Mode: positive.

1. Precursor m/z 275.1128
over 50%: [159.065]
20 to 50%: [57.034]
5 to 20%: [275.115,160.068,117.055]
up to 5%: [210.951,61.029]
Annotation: Best ion formula, uncertain: C12H19O7+. This scan alone may not settle the call. Confidence 0.66. Eluted at 302 s.
Structure candidates for C12H18O7 [M+H]+, most likely first: 2,3-diacetyloxypropyl 4-oxopentanoate, CC(=O)CCC(=O)OCC(COC(C)=O)OC(C)=O (16%); CC(=O)CCC(=O)OC(COC(C)=O)COC(C)=O (in silico) (6%); something else (78%)
Assigned peaks: 57.034 = C3H5O+; 117.055 = C5H9O3+; 159.065 = C7H11O4+; 275.115 = precursor

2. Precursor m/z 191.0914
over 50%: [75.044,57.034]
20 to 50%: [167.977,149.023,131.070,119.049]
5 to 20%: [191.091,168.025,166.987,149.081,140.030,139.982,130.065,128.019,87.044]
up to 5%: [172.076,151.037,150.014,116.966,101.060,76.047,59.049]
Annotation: C8H15O5+; most likely C8H14O5 as [M+H]+. No structure assigned. Confidence 0.78. Eluted at 303 s.
Assigned peaks: 57.034 = C3H5O+; 59.049 = C3H7O+; 75.044 = C3H7O2+; 87.044 = C4H7O2+; 119.049 = C8H7O+ (loss of H8O4); 131.070 = C6H11O3+ (loss of C2H4O2); 149.081 = C6H13O4+ (loss of C2H2O); 191.091 = precursor

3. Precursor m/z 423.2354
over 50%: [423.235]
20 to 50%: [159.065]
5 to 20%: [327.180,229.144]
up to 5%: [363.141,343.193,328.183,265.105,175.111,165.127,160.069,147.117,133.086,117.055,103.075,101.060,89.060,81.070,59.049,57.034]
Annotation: Best ion formula, uncertain: C21H36NaO7+. The call may need more than this one scan. Confidence 0.63. Eluted at 303 s.
Assigned peaks: 57.034 = C3H5O+; 59.049 = C3H7O+; 81.070 = C6H9+; 89.060 = C4H9O2+; 101.060 = C5H9O2+; 103.075 = C5H11O2+; 117.055 = C5H9O3+; 133.086 = C6H13O3+; 147.117 = C11H15+; 159.065 = C7H11O4+; 165.127 = C11H17O+; 175.111 = C12H15O+; 229.144 = C12H21O4+; 265.105 = C12H18NaO5+; 327.180 = C17H27O6+ (loss of C4H9NaO); 423.235 = precursor

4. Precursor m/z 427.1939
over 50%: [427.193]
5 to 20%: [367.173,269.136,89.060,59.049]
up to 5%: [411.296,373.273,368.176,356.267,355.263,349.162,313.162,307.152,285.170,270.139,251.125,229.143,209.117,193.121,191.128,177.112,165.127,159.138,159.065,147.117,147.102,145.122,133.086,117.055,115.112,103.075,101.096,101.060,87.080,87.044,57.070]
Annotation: Best ion formula, uncertain: C19H32NaO9+. Eluted at 304 s.
Assigned peaks: 59.049 = C3H7O+; 87.080 = C5H11O+; 89.060 = C4H9O2+; 101.060 = C5H9O2+; 101.096 = C6H13O+; 103.075 = C5H11O2+; 115.112 = C7H15O+; 117.055 = C5H9O3+; 133.086 = C6H13O3+; 147.102 = C7H15O3+; 147.117 = C11H15+; 159.065 = C7H11O4+; 159.138 = C9H19O2+; 177.112 = C8H17O4+; 191.128 = C9H19O4+; 193.121 = C12H17O2+; 209.117 = C12H17O3+; 229.143 = C12H21O4+; 251.125 = C12H20NaO4+; 269.136 = C12H22NaO5+; 307.152 = C15H24NaO5+; 313.162 = C14H26NaO6+; 349.162 = C17H26NaO6+ (loss of C2H6O3); 367.173 = C17H28NaO7+ (loss of C2H4O2); 427.193 = precursor

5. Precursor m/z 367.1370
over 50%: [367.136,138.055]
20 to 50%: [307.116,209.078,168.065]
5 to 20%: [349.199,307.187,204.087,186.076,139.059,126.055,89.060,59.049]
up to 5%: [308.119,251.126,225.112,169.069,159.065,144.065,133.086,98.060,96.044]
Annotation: Precursor loses C2H4O2 to 307.116. Fragments with one fitting formula: 168.065 C8H10NO3+, 138.055 C7H8NO2+, 126.055 C6H8NO2+, 89.060 C4H9O2+, 59.049 C3H7O+. Eluted at 304 s.

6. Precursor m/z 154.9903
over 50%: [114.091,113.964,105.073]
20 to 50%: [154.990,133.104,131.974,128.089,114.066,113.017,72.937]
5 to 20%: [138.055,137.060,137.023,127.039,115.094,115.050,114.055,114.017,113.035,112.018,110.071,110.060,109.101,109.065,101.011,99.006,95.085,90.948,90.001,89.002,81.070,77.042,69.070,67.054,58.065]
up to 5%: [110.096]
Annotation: No annotation. Eluted at 304 s.

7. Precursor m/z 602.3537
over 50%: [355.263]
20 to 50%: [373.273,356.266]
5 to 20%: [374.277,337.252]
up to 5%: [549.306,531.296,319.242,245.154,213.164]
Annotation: The ion is C30H52NO11+. Much of the strong signal is not assigned to this ion. Eluted at 305 s.

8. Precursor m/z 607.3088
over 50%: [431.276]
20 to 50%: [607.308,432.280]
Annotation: Likely Cholic acid glucuronide, CC(CCC(=O)O)C1CCC2C3C(O)CC4CC(OC5OC(C(=O)O)C(O)C(O)C5O)CCC4(C)C3CC(O)C12C or a close isomer (C30H48O11, [M+Na]+). Confidence 0.83. Eluted at 305 s.
Structure candidates for C30H48O11 [M+Na]+, most likely first: choloyl-24-O-(beta-glucuronate), CC(CCC(=O)OC1OC(C(=O)O)C(O)C(O)C1O)C1CCC2C3C(O)CC4CC(O)CCC4(C)C3CC(O)C12C (7%); Cholic acid glucuronide, CC(CCC(=O)O)C1CCC2C3C(O)CC4CC(OC5OC(C(=O)O)C(O)C(O)C5O)CCC4(C)C3CC(O)C12C (4%); something else (89%)
Assigned peaks: 431.276 = C24H40NaO5+; 607.308 = precursor

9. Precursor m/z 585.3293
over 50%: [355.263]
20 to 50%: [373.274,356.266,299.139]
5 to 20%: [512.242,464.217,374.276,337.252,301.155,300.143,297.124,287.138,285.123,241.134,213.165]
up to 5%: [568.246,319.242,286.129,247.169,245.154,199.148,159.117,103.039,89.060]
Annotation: [M+H]+ of C30H48O11; a weak lead is Cholic acid glucuronide, CC(CCC(=O)O)C1CCC2C3C(O)CC4CC(OC5OC(C(=O)O)C(O)C(O)C5O)CCC4(C)C3CC(O)C12C or something close to it. Likely class: Steroids and steroid derivatives. This scan alone may not settle the call. Confidence 0.64. Eluted at 306 s.
Assigned peaks: 89.060 = C4H9O2+; 103.039 = C4H7O3+; 213.165 = C16H21+; 245.154 = C16H21O2+; 355.263 = C24H35O2+; 373.274 = C24H37O3+

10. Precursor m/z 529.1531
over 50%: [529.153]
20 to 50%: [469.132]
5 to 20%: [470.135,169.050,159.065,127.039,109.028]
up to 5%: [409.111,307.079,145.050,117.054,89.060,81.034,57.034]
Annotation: [M+Na]+ of C21H30O14; a weak lead is CC(=O)OCC(COC(C)=O)OC1OC(COC(C)=O)C(OC(C)=O)C(OC(C)=O)C1OC(C)=O or something close to it. Confidence 0.51. Eluted at 307 s.
Structure candidates for C21H30O14 [M+Na]+, most likely first: CC(=O)OCC(COC(C)=O)OC1OC(COC(C)=O)C(OC(C)=O)C(OC(C)=O)C1OC(C)=O (18%); CC(=O)OCC(COC1OC(COC(C)=O)C(OC(C)=O)C(OC(C)=O)C1OC(C)=O)OC(C)=O (11%); COC1OC(C(OC(C)=O)C(COC(C)=O)OC(C)=O)C(OC(C)=O)C(OC(C)=O)C1OC(C)=O (10%); Perseitol Heptaacetate, CC(=O)OCC(OC(C)=O)C(OC(C)=O)C(OC(C)=O)C(OC(C)=O)C(COC(C)=O)OC(C)=O (5%); something else (56%)
Assigned peaks: 81.034 = C5H5O+; 89.060 = C4H9O2+; 109.028 = C6H5O2+; 127.039 = C6H7O3+; 145.050 = C6H9O4+; 159.065 = C7H11O4+; 169.050 = C8H9O4+; 409.111 = C17H22NaO10+; 469.132 = C19H26NaO12+ (loss of C2H4O2); 529.153 = precursor

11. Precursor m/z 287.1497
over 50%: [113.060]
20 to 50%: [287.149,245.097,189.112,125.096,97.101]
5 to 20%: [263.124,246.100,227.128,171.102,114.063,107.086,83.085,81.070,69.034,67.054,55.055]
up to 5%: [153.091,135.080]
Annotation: C14H23O6+; most likely C14H22O6 as [M+H]+. No structure assigned. Confidence 0.74. Eluted at 308 s.
Assigned peaks: 55.055 = C4H7+; 67.054 = C5H7+; 69.034 = C4H5O+; 81.070 = C6H9+; 83.085 = C6H11+; 97.101 = C7H13+; 107.086 = C8H11+; 113.060 = C6H9O2+; 125.096 = C8H13O+; 171.102 = C9H15O3+; 189.112 = C9H17O4+ (loss of C5H6O2); 227.128 = C12H19O4+ (loss of C2H4O2); 287.149 = precursor

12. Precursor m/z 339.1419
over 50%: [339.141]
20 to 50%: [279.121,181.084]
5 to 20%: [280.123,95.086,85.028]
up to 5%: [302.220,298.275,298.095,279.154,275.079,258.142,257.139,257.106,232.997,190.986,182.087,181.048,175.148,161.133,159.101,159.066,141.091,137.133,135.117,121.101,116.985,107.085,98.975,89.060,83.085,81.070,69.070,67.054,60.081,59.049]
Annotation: Best ion formula, uncertain: C15H24NaO7+. Confidence 0.62. Eluted at 308 s.
Assigned peaks: 59.049 = C3H7O+; 67.054 = C5H7+; 69.070 = C5H9+; 81.070 = C6H9+; 83.085 = C6H11+; 85.028 = C4H5O2+; 89.060 = C4H9O2+; 95.086 = C7H11+; 107.085 = C8H11+; 121.101 = C9H13+; 135.117 = C10H15+; 137.133 = C10H17+; 141.091 = C8H13O2+; 159.066 = C7H11O4+; 159.101 = C8H15O3+; 161.133 = C12H17+; 175.148 = C13H19+; 181.084 = C8H14NaO3+; 257.139 = C13H21O5+ (loss of C2H3NaO2); 279.121 = C13H20NaO5+ (loss of C2H4O2); 339.141 = precursor

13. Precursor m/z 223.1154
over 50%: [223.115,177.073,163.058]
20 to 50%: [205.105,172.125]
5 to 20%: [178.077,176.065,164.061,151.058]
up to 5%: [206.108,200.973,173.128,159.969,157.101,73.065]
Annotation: Best ion formula, uncertain: C13H19OS+. Confidence 0.56. Eluted at 309 s.
Assigned peaks: 73.065 = C4H9O+; 151.058 = C9H11S+ (loss of C4H8O); 163.058 = C10H11S+ (loss of C3H8O); 172.125 = C13H16+•; 177.073 = C11H13S+ (loss of C2H6O); 205.105 = C13H17S+ (loss of H2O); 223.115 = precursor

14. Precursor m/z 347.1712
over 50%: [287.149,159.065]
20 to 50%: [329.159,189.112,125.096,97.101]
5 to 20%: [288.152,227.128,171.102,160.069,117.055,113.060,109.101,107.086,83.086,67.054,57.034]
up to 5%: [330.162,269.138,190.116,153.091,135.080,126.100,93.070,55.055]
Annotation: Best ion formula, uncertain: C16H27O8+. Eluted at 310 s.
Assigned peaks: 55.055 = C4H7+; 57.034 = C3H5O+; 67.054 = C5H7+; 83.086 = C6H11+; 97.101 = C7H13+; 107.086 = C8H11+; 109.101 = C8H13+; 113.060 = C6H9O2+; 117.055 = C5H9O3+; 125.096 = C8H13O+; 135.080 = C9H11O+; 153.091 = C9H13O2+; 159.065 = C7H11O4+; 171.102 = C9H15O3+; 189.112 = C9H17O4+; 227.128 = C12H19O4+; 269.138 = C14H21O5+ (loss of C2H6O3); 287.149 = C14H23O6+ (loss of C2H4O2); 329.159 = C16H25O7+ (loss of H2O)

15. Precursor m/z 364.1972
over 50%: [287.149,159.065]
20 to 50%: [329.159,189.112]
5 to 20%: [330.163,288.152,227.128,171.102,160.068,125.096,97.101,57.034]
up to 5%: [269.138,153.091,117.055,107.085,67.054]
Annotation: Best ion formula, uncertain: C16H30NO8+. Eluted at 310 s.
Assigned peaks: 57.034 = C3H5O+; 97.101 = C7H13+; 117.055 = C5H9O3+; 125.096 = C8H13O+; 159.065 = C7H11O4+; 171.102 = C9H15O3+; 189.112 = C9H17O4+; 227.128 = C12H19O4+; 287.149 = C14H23O6+ (loss of C2H7NO2); 329.159 = C16H25O7+ (loss of H2O + NH3)

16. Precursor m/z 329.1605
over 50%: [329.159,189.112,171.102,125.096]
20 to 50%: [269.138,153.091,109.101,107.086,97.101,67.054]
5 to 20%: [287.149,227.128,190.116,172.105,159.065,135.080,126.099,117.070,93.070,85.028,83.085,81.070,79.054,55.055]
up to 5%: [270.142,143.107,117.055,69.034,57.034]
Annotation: Best ion formula, uncertain: C16H25O7+. Another ion of the same compound would help confirm this. Confidence 0.78. Eluted at 311 s.
Assigned peaks: 55.055 = C4H7+; 57.034 = C3H5O+; 67.054 = C5H7+; 79.054 = C6H7+; 81.070 = C6H9+; 83.085 = C6H11+; 85.028 = C4H5O2+; 93.070 = C7H9+; 97.101 = C7H13+; 107.086 = C8H11+; 109.101 = C8H13+; 117.055 = C5H9O3+; 117.070 = C9H9+; 125.096 = C8H13O+; 135.080 = C9H11O+; 153.091 = C9H13O2+; 159.065 = C7H11O4+; 171.102 = C9H15O3+; 189.112 = C9H17O4+; 227.128 = C12H19O4+; 269.138 = C14H21O5+ (loss of C2H4O2); 287.149 = C14H23O6+ (loss of C2H2O); 329.159 = precursor

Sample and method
Sample origin: Baboon
MS platform: Q Exactive
Study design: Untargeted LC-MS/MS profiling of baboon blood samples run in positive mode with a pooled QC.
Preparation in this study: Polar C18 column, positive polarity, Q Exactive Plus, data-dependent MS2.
Material: blood
Method: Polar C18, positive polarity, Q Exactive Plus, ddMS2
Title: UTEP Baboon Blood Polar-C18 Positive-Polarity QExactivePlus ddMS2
